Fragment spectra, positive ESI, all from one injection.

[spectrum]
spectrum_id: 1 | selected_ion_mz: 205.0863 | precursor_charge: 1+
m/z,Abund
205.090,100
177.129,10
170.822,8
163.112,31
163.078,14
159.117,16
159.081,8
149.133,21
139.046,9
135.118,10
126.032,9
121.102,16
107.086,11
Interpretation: Best ion formula, uncertain: C12H13O3+. This scan alone may not settle the call. Retention 6.5 min.

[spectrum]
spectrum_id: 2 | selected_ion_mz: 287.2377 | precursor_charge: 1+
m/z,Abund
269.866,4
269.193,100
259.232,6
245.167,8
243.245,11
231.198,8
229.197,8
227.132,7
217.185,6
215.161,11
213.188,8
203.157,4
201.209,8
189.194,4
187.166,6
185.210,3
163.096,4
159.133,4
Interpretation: The ion is C20H31O+. This scan alone may not settle the call. Much of the strong signal is not assigned to this ion. Retention 6.6 min.

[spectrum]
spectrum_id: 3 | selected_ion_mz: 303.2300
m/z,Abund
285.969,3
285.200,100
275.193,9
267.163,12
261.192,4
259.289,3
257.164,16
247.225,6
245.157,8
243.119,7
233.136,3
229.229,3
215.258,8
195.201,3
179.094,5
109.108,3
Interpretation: Best ion formula, uncertain: C20H31O2+. This scan alone may not settle the call. Much of the strong signal is not assigned to this ion. Retention 6.7 min.

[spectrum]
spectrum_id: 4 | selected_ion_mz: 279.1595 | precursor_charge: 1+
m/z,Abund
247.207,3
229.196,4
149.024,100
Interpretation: [M+H]+ of C16H22O4; a weak lead is Dibutyl phthalate, CCCCOC(=O)c1ccccc1C(=O)OCCCC or something close to it. Class: Benzene and substituted derivatives. Retention 6.7 min.
Candidates for C16H22O4 [M+H]+, with the chance of each: 0.51 Dibutyl phthalate, CCCCOC(=O)c1ccccc1C(=O)OCCCC; 0.07 Diisobutyl phthalate, CC(C)COC(=O)c1ccccc1C(=O)OCC(C)C; 0.05 MEHP, CCCCC(CC)COC(=O)c1ccccc1C(=O)O; 0.37 not listed
Fragment ions: 149.024 = C8H5O3+ (loss of C8H18O)

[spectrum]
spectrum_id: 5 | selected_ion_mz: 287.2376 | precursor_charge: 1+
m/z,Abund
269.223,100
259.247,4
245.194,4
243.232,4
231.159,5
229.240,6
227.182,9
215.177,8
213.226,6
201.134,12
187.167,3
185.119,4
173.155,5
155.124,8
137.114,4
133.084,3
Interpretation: Best ion formula, uncertain: C20H31O+. Retention 6.8 min.

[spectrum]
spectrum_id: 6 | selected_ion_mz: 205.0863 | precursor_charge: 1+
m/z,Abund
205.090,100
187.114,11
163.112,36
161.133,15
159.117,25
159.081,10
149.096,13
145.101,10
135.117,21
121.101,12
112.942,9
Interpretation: Best ion formula, uncertain: C12H13O3+. This scan alone may not settle the call. Retention 6.8 min.

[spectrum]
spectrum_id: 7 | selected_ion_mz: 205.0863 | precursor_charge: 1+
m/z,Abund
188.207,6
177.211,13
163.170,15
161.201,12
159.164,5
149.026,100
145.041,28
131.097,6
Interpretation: Best ion formula, uncertain: C12H13O3+. This scan alone may not settle the call. Much of the strong signal is not assigned to this ion. Retention 6.8 min.

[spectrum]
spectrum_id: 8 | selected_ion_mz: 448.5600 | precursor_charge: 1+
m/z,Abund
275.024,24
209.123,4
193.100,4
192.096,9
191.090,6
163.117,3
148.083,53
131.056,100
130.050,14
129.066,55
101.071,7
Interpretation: Small ions: 130.050 C5H8NO3+, 101.071 C4H9N2O+. Retention 6.8 min.

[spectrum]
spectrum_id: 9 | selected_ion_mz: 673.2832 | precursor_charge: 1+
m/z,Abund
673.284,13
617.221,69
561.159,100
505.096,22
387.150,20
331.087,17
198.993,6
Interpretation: Mass differences fit C4H8 to 617.221. Ranked ion formulas (unconfirmed): C28H50O16P+ (100% of fragment height). Retention 6.9 min.

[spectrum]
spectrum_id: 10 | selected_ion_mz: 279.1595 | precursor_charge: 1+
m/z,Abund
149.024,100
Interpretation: C16H23O4+; most likely C16H22O4 as [M+H]+. No structure assigned. Retention 6.9 min.
Candidates for C16H22O4 [M+H]+, with the chance of each: 0.24 Diisobutyl phthalate, CC(C)COC(=O)c1ccccc1C(=O)OCC(C)C; 0.06 Octyl hydrogen phthalate, CCCCCCCCOC(=O)c1ccccc1C(=O)O; 0.06 Dibutyl phthalate, CCCCOC(=O)c1ccccc1C(=O)OCCCC; 0.64 not listed
Fragment ions: 149.024 = C8H5O3+ (loss of C8H18O)

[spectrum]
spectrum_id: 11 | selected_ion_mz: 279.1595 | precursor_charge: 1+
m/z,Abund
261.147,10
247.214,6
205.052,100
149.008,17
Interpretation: The ion is C16H23O4+. This scan alone may not settle the call. Much of the strong signal is not assigned to this ion. Retention 6.9 min.

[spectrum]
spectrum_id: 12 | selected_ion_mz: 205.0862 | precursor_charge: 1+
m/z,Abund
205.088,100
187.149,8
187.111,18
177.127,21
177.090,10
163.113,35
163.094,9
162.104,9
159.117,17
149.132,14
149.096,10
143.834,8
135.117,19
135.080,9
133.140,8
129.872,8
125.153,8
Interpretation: Best ion formula, uncertain: C12H13O3+. This scan alone may not settle the call. Retention 6.9 min.

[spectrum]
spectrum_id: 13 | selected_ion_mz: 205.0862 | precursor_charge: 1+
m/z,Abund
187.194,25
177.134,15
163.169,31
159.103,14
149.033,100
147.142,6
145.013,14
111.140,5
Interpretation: Best ion formula, uncertain: C12H13O3+. This scan alone may not settle the call. Much of the strong signal is not assigned to this ion. Retention 7.0 min.

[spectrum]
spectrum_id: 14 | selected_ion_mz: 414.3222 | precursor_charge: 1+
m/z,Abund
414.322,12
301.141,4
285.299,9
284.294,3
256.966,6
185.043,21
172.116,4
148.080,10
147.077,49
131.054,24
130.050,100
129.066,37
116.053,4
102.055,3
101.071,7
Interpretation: [M+H]+ of C23H43NO5; a weak lead is Glu-C18:0, CCCCCCCCCCCCCCCCCC(=O)NC(CCC(=O)O)C(=O)O or something close to it. Retention 7.0 min.

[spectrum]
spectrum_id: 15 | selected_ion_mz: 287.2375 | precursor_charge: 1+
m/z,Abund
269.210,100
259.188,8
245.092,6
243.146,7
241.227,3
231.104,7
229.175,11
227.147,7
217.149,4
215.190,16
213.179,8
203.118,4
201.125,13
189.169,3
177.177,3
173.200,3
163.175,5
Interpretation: Best ion formula, uncertain: C20H31O+. Another ion of the same compound would help confirm this. Much of the strong signal is not assigned to this ion. Retention 7.0 min.

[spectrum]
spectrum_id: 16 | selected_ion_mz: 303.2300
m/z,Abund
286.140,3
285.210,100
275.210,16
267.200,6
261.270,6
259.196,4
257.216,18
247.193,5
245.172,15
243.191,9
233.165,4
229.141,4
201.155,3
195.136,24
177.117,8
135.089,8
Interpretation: Best ion formula, uncertain: C20H31O2+. This scan alone may not settle the call. Much of the strong signal is not assigned to this ion. Retention 7.0 min.

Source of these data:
Sample origin: Homo sapiens
Instrument: LTQ Velos ETD
Clinical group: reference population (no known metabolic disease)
Method: lipidomics LC-MS/MS positive mode
Material: cerebrospinal fluid
Project: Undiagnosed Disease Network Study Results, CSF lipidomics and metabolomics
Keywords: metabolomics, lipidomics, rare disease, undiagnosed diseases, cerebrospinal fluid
